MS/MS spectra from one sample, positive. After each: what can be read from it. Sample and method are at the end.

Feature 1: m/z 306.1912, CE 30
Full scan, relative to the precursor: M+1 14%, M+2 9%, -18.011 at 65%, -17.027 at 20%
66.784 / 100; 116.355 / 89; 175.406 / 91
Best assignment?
Ion formula probably C14H28NO6+. This ion alone may not settle the call. Some main peaks are unassigned, so the spectrum may be mixed. RT 18.1 min.

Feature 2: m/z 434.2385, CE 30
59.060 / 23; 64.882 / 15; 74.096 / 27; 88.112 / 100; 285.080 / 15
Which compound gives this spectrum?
By mass alone: 88.112 C5H14N+, 74.096 C4H12N+, 59.060 C2H7N2+. No formula scored well. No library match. The spectrum may be mixed. RT 18.1 min.

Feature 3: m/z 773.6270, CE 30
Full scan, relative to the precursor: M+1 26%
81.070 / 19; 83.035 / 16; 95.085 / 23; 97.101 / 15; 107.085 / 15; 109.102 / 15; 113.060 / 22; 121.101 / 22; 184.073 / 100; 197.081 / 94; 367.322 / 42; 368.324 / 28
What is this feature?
By mass alone: 121.101 C9H13+, 113.060 C6H9O2+, 107.085 C8H11+, 97.101 C7H13+, 95.085 C7H11+, 81.070 C6H9+. No formula scored well. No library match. RT 18.2 min.

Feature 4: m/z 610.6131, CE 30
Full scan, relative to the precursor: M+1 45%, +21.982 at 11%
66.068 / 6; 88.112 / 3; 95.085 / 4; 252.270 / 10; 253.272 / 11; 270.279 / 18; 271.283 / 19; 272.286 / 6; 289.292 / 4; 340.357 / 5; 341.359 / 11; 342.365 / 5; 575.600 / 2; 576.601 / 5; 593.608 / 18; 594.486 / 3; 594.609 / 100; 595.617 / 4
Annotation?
Ion formula C39H80NO3+; adduct and structure open. Some main peaks are unassigned, so the spectrum may be mixed. RT 18.2 min.

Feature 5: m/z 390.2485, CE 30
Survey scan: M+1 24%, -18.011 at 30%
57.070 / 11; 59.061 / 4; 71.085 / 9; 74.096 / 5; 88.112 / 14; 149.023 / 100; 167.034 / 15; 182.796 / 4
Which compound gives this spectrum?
By mass alone: 88.112 C5H14N+, 71.085 C5H11+, 57.070 C4H9+. No formula scored well. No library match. RT 18.2 min.

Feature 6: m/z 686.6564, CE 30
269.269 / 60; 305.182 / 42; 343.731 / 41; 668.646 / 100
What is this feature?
Ion formula probably C42H86NO5+. What was isolated is the M+2 isotope of that ion. RT 18.2 min.

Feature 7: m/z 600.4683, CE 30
83.049 / 12 (C5H7O+); 88.112 / 28; 89.059 / 58 (C4H9O2+); 102.128 / 15; 113.059 / 100 (C6H9O2+); 119.148 / 11; 133.086 / 58 (C6H13O3+); 173.081 / 33 (C8H13O4+); 175.197 / 10; 177.113 / 24 (C8H17O4+); 596.927 / 12
What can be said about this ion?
Ion formula probably C30H66NO10+. The spectrum may be mixed. RT 18.2 min.

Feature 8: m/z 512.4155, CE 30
59.060 / 37; 74.096 / 17; 81.026 / 16; 88.112 / 45; 89.059 / 83 (C4H9O2+); 133.086 / 100 (C6H13O3+); 204.133 / 15; 248.090 / 16; 256.265 / 19; 283.263 / 28; 327.199 / 23; 384.866 / 21
Identity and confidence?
Ion formula probably C26H58NO8+. RT 18.3 min.

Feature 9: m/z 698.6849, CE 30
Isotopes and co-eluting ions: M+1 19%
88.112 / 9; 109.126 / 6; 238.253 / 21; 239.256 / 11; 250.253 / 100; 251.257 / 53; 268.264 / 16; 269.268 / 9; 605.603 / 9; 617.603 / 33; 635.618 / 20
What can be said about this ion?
Ion formula probably C43H89N2O4+. What was isolated is the M+1 isotope of that ion. RT 18.3 min.

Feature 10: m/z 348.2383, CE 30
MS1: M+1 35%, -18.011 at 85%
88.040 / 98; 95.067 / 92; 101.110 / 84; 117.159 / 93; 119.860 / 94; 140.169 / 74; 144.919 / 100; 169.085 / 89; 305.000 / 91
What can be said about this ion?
Ion formula probably C17H34NO6+. This ion alone may not settle the call. Some main peaks are unassigned, so the spectrum may be mixed. RT 18.3 min.

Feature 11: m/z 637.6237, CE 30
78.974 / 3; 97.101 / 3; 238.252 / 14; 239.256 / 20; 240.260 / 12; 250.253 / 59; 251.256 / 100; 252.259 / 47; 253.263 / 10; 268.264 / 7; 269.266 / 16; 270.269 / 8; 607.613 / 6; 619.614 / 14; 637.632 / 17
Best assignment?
Ion formula probably C40H81N2O3+. Some main peaks are unassigned, so the spectrum may be mixed. RT 18.3 min.

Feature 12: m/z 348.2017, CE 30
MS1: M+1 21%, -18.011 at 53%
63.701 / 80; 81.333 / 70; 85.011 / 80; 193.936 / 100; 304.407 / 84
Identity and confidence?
Ion formula probably C16H30NO7+. This ion alone may not settle the call. Some main peaks are unassigned, so the spectrum may be mixed. RT 18.3 min.

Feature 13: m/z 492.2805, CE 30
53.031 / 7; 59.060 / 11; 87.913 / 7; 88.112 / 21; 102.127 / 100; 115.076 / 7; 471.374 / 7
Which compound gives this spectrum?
By mass alone: 102.127 C6H16N+, 88.112 C5H14N+, 59.060 C2H7N2+. No formula scored well. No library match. The spectrum may be mixed. RT 18.3 min.

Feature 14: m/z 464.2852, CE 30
59.897 / 13; 74.096 / 100 (C4H12N+); 88.112 / 49 (C5H14N+); 102.128 / 15 (C6H16N+); 374.213 / 14; 420.383 / 13
Which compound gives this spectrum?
Ion formula probably C22H42NO9+. This ion alone may not settle the call. The spectrum may be mixed. RT 18.3 min.

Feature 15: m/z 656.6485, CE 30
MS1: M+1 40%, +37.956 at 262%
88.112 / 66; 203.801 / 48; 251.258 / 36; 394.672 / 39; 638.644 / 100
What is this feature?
Reads as inorganic or metal-containing ion. RT 18.3 min.

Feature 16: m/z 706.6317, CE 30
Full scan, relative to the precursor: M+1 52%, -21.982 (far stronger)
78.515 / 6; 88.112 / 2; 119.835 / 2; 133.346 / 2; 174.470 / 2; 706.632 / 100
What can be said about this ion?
Ion formula C42H85NNaO5+; adduct and structure open. This ion alone may not settle the call. RT 18.4 min.

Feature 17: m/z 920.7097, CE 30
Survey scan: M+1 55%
125.000 / 2; 184.073 / 100 (C5H15NO4P+); 920.705 / 3 (precursor)
Identity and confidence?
Likely formula C54H98NO8P ([M+H]+, ion C54H99NO8P+). RT 18.4 min.

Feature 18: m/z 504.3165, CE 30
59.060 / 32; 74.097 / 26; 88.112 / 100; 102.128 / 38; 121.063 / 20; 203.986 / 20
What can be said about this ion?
By mass alone: 102.128 C6H16N+, 88.112 C5H14N+, 74.097 C4H12N+, 59.060 C2H7N2+. No formula scored well. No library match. The spectrum may be mixed. RT 18.4 min.

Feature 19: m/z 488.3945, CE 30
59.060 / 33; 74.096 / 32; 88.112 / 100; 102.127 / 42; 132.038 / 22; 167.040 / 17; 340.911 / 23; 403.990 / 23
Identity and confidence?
By mass alone: 102.127 C6H16N+, 88.112 C5H14N+, 74.096 C4H12N+, 59.060 C2H7N2+. No formula scored well. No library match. The spectrum may be mixed. RT 18.5 min.

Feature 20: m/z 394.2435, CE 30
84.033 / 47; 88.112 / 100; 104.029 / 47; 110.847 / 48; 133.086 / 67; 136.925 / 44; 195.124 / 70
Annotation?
Ion formula probably C18H36NO8+. This ion alone may not settle the call. The spectrum may be mixed. RT 18.5 min.

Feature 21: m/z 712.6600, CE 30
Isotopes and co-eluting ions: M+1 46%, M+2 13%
88.113 / 77 (C5H14N+); 138.989 / 59; 199.773 / 70; 238.253 / 100 (C16H32N+); 250.253 / 94 (C17H32N+); 251.257 / 94
Which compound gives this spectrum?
Tentatively the lipid Cer 47:5;O2 (C47H85NO3, [M+H]+). RT 18.5 min.

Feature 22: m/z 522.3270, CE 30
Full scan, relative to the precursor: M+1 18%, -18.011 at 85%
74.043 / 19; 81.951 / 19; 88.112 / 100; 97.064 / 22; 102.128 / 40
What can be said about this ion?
By mass alone: 102.128 C6H16N+, 97.064 C6H9O+, 88.112 C5H14N+. Ranked ion formulas (unconfirmed): C25H48NO10+, score 0.82. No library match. RT 18.5 min.

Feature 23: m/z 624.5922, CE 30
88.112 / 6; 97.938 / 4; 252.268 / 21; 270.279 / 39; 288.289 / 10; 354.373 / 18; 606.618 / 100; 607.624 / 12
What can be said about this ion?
Ion formula probably C39H78NO4+. Some main peaks are unassigned, so the spectrum may be mixed. The spectrum may be mixed. RT 18.6 min.

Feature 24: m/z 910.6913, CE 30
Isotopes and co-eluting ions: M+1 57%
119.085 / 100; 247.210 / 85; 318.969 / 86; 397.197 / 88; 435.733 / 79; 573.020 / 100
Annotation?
Ion formula probably C59H92NO6+. This scan alone may not settle the call. Some main peaks are unassigned, so the spectrum may be mixed. RT 18.6 min.

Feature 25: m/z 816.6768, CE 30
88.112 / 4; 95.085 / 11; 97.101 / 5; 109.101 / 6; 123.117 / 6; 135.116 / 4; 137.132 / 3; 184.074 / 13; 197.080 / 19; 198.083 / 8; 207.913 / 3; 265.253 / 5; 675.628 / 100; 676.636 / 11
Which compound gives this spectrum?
By mass alone: 123.117 C9H15+, 109.101 C8H13+, 95.085 C7H11+. No formula scored well. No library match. The spectrum may be mixed. RT 18.6 min.

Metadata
Sample origin: Caenorhabditis elegans
Acquired on: Thermo Orbitrap ID-X Tribrid
Method: positive mode lipidomics, C18
Material: whole worms (day 1 adults)
Time: day 1 adult
Genotype: wild type
Medium: NGM plates with OP50, 51 mM NaCl
Sample: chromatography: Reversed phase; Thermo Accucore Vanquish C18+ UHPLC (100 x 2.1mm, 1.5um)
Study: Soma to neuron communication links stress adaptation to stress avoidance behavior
